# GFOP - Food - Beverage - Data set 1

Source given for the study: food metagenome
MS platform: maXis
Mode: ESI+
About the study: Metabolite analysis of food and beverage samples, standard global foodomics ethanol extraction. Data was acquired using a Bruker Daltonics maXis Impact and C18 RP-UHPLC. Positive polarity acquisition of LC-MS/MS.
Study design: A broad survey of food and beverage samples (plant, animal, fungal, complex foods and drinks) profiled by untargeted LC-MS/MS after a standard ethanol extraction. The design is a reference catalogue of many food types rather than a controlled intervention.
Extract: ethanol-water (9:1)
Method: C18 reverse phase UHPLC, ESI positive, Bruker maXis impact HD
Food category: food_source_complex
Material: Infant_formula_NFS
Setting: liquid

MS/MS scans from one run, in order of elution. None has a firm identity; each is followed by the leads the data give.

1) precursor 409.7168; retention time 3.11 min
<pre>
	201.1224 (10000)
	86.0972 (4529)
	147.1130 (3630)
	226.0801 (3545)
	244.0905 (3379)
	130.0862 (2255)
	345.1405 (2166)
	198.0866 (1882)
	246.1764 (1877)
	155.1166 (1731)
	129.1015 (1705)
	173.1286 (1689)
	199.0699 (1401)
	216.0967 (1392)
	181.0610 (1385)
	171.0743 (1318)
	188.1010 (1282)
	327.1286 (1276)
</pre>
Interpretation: Small ions: 130.0862 C6H12NO2+, 86.0972 C5H12N+.

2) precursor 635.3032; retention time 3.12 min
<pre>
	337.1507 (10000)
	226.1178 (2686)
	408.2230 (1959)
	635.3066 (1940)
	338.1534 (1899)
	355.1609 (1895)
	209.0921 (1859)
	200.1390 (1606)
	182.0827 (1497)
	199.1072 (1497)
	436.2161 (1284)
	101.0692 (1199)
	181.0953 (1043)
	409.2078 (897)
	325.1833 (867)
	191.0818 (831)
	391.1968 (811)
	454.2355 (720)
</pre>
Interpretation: Peaks explained: 337.1507 C15H21N4O5+, 226.1178 C10H16N3O3+. [M+H]+ of C29H42N6O10; a weak lead is CC(C)C(NC(=O)C(CCC(N)=O)NC(=O)C1CCCN1C(=O)C(N)CCC(=O)O)C(=O)NC(Cc1ccc(O)cc1)C(=O)O or something close to it. Likely class: Carboxylic acids and derivatives. Confidence 0.63.
Candidates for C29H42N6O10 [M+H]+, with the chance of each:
- CC(C)C(NC(=O)C(CCC(N)=O)NC(=O)C1CCCN1C(=O)C(N)CCC(=O)O)C(=O)NC(Cc1ccc(O)cc1)C(=O)O (0.63)
- other (0.37)

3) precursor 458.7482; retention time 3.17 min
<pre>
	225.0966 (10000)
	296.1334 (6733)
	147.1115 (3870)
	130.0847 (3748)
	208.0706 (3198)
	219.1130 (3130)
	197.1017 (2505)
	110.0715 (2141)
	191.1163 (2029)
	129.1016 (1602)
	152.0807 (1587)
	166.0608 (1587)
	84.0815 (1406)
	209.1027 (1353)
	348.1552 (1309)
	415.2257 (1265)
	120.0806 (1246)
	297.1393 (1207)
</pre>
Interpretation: Small ions: 152.0807 C7H10N3O+, 147.1115 C6H15N2O2+, 120.0806 C8H10N+, 84.0815 C5H10N+.

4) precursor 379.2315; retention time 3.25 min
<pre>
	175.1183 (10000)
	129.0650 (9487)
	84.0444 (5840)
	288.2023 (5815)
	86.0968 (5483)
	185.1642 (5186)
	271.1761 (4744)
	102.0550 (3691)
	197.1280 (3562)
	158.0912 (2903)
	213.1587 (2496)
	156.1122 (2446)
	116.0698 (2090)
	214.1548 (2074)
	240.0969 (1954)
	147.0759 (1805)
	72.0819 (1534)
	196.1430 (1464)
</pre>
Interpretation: Small ions: 158.0912 C6H12N3O2+, 156.1122 C7H14N3O+, 129.0650 C5H9N2O2+, 116.0698 C5H10NO2+, 102.0550 C4H8NO2+, 86.0968 C5H12N+, 84.0444 C4H6NO+.

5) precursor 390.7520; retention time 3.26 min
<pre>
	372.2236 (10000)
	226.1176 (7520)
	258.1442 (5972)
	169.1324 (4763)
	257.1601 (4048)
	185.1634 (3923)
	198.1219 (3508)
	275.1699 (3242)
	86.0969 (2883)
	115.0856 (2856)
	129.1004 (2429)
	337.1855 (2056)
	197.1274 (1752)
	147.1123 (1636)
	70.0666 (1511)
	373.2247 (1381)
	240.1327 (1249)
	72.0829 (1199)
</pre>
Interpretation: Small ions: 115.0856 C5H11N2O+, 86.0969 C5H12N+.

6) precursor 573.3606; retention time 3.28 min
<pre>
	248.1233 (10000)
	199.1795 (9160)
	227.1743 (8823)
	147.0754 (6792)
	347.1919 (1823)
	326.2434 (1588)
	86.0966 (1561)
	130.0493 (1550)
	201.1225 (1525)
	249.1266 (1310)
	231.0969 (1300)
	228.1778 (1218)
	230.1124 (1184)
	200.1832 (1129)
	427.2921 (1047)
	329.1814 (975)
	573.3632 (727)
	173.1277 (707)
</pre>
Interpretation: Fragment formulas: 248.1233 C9H18N3O5+, 199.1795 C11H23N2O+. [M+H]+ of C26H48N6O8; a weak lead is CCC(C)C(NC(=O)C(N)CC(C)C)C(=O)NC(C(=O)NC(C(=O)NC(CCC(N)=O)C(=O)O)C(C)O)C(C)C or something close to it. Confidence 0.52.
Candidates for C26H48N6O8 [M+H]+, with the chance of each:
- CCC(C)C(NC(=O)C(N)CC(C)C)C(=O)NC(C(=O)NC(C(=O)NC(CCC(N)=O)C(=O)O)C(C)O)C(C)C (0.25)
- other (0.75)

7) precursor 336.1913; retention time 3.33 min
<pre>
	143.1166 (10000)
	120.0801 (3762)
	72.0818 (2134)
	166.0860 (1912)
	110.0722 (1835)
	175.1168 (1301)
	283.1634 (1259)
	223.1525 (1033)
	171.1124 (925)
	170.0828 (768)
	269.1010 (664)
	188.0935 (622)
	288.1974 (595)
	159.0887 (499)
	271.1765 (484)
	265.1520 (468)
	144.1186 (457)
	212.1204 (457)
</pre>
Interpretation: Peaks explained: 143.1166 C7H15N2O+, 120.0801 C8H10N+. [M+H]+ of C17H25N3O4; a weak lead is Ala-Val-Phe, CC(N)C(=O)NC(C(=O)NC(Cc1ccccc1)C(=O)O)C(C)C or something close to it. Confidence 0.52.
Candidates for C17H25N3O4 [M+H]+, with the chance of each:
- Ala-Val-Phe, CC(N)C(=O)NC(C(=O)NC(Cc1ccccc1)C(=O)O)C(C)C (0.24)
- Val-Ala-Phe, CC(NC(=O)C(N)C(C)C)C(=O)NC(Cc1ccccc1)C(=O)O (0.07)
- other (0.69)

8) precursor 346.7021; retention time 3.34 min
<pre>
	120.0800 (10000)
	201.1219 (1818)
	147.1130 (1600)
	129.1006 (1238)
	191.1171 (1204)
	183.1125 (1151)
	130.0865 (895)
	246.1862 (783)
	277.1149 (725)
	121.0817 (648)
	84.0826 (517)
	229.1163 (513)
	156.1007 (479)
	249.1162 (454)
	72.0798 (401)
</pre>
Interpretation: Small ions: 130.0865 C6H12NO2+, 120.0800 C8H10N+.

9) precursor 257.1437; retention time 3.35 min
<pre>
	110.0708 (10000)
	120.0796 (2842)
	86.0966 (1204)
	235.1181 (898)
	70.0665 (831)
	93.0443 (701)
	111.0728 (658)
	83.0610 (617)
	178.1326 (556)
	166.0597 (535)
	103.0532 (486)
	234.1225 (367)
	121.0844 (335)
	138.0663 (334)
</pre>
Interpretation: Small ions: 93.0443 C5H5N2+, 86.0966 C5H12N+, 83.0610 C4H7N2+. Tentative formulas, best first: C11H21N4OS+ 0.19.

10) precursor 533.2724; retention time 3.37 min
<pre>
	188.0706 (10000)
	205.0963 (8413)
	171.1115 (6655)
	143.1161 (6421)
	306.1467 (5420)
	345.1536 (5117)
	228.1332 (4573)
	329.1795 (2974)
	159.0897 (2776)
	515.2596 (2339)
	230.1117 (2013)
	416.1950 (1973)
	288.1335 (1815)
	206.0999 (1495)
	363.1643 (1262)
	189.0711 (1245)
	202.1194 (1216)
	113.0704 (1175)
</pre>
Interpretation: Neutral losses: H2O to 515.2596. Peaks explained: 205.0963 C11H13N2O2+, 188.0706 C11H10NO2+, 171.1115 C8H15N2O2+. [M+H]+ of C25H36N6O7; probably CC(NC(=O)C(N)C(C)C)C(=O)NCC(=O)NC(C(=O)NC(Cc1c[nH]c2ccccc12)C(=O)O)C(C)O or a near isomer. Confidence 0.71.
Candidates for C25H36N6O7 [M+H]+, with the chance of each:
- CC(NC(=O)C(N)C(C)C)C(=O)NCC(=O)NC(C(=O)NC(Cc1c[nH]c2ccccc12)C(=O)O)C(C)O (0.71)
- other (0.29)

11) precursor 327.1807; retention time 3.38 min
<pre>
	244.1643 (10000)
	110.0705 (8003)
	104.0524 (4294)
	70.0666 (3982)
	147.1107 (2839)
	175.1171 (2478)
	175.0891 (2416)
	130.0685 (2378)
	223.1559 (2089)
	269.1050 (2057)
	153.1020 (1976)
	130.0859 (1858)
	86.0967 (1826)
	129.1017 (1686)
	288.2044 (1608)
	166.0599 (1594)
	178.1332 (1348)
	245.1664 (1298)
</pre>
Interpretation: Small ions: 86.0967 C5H12N+.

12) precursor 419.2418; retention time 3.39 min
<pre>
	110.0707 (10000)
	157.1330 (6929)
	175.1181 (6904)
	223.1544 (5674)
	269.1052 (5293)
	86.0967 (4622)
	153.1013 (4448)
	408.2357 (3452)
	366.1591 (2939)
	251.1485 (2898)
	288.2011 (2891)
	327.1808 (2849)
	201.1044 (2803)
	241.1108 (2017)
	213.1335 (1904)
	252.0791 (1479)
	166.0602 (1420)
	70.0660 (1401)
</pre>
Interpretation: Small ions: 86.0967 C5H12N+, 70.0660 C4H8N+.

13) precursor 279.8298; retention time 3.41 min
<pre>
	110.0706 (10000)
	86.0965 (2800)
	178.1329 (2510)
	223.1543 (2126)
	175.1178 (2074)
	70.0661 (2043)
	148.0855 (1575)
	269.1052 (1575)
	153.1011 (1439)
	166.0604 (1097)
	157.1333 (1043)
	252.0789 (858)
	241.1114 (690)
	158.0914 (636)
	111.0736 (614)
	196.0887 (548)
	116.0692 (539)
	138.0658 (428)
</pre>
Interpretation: Not annotated.

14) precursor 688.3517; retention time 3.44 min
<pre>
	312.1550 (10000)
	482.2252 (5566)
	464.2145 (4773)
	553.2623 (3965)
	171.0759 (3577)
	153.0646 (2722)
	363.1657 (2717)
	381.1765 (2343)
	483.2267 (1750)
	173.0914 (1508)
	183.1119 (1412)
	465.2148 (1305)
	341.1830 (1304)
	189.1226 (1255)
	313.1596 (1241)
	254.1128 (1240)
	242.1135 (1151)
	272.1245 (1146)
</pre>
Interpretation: No annotation.

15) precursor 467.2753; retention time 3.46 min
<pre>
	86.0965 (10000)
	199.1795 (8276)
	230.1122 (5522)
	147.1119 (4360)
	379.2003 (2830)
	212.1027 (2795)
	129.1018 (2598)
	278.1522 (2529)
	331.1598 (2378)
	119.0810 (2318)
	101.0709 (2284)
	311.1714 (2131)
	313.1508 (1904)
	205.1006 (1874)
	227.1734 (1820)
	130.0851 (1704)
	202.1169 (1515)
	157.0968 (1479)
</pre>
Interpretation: Small ions: 147.1119 C6H15N2O2+, 101.0709 C4H9N2O+, 86.0965 C5H12N+.

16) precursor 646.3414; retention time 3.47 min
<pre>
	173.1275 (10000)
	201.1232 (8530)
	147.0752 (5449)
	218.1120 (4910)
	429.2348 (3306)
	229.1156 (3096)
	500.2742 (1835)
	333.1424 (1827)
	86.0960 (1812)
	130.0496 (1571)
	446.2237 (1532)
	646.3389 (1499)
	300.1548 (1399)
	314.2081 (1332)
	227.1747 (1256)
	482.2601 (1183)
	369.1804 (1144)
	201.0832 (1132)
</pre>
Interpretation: Small ions: 147.0752 C5H11N2O3+, 130.0496 C5H8NO3+, 86.0960 C5H12N+.

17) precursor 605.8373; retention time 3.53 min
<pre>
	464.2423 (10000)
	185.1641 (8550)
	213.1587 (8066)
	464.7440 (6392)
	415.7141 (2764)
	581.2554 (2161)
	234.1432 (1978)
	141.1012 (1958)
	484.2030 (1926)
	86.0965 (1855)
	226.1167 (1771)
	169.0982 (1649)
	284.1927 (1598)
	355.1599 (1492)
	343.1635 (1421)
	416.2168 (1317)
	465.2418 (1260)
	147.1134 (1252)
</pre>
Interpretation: Small ions: 86.0965 C5H12N+.

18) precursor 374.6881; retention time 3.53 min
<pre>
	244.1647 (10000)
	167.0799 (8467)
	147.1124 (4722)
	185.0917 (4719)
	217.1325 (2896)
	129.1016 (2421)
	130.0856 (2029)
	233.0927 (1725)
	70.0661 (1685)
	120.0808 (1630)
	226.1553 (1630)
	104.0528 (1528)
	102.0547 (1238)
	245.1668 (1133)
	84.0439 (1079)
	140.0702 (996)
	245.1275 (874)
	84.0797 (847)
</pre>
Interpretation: Small ions: 120.0808 C8H10N+, 102.0547 C4H8NO2+, 84.0797 C5H10N+, 84.0439 C4H6NO+.

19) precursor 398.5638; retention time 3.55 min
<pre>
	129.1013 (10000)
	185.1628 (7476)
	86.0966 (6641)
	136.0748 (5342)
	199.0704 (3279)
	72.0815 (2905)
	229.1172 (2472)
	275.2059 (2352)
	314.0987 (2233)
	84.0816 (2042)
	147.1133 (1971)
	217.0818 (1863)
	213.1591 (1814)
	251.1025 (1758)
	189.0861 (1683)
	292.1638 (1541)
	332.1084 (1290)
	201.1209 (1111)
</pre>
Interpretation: Small ions: 86.0966 C5H12N+, 84.0816 C5H10N+, 72.0815 C4H10N+.

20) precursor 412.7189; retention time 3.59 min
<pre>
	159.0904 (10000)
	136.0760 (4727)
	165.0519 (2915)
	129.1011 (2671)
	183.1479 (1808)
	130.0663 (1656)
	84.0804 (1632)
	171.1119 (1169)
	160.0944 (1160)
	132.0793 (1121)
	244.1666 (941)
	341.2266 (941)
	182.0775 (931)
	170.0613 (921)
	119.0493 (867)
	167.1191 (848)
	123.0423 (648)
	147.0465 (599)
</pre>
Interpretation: Small ions: 136.0760 C8H10NO+, 84.0804 C5H10N+.

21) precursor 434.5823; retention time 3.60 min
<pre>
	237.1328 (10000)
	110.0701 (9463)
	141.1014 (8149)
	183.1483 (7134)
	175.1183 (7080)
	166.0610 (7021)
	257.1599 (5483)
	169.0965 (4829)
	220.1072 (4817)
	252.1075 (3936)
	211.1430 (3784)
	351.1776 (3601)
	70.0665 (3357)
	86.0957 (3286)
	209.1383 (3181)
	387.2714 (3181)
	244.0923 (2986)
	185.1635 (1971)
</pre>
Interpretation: Small ions: 86.0957 C5H12N+.

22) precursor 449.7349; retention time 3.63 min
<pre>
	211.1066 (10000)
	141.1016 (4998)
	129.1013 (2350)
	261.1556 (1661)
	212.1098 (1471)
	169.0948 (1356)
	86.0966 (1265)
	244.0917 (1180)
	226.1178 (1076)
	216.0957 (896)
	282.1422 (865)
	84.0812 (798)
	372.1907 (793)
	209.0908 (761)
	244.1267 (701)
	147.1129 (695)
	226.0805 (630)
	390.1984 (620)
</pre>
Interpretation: Small ions: 86.0966 C5H12N+, 84.0812 C5H10N+.

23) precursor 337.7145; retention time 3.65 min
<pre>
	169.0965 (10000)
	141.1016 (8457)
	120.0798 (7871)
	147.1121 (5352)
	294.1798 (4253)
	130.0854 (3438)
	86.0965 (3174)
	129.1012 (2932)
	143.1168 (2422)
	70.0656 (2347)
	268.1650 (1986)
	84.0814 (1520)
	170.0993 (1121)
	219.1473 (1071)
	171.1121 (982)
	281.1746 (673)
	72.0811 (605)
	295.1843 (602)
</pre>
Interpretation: Small ions: 120.0798 C8H10N+, 86.0965 C5H12N+, 84.0814 C5H10N+, 72.0811 C4H10N+, 70.0656 C4H8N+.

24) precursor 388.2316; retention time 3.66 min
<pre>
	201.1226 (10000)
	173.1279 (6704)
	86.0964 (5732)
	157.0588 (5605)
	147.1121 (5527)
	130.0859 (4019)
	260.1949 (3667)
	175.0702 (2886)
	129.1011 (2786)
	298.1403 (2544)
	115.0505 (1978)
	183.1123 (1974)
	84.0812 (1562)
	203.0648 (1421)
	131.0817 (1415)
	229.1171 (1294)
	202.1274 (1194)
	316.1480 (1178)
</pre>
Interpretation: Small ions: 147.1121 C6H15N2O2+, 86.0964 C5H12N+, 84.0812 C5H10N+.

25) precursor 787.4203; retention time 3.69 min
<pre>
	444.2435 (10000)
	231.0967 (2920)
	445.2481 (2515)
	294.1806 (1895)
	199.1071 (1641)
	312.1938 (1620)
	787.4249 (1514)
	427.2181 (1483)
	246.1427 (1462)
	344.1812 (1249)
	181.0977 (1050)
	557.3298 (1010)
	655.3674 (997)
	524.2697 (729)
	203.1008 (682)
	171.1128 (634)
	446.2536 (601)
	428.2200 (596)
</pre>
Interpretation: Main product ions: 294.1806 C15H24N3O3+, 199.1071 C9H15N2O3+, 181.0977 C9H13N2O2+, 171.1128 C8H15N2O2+. Ion C34H59N8O13+, likely [M+H]+ of C34H58N8O13; structure open. Confidence 0.89.
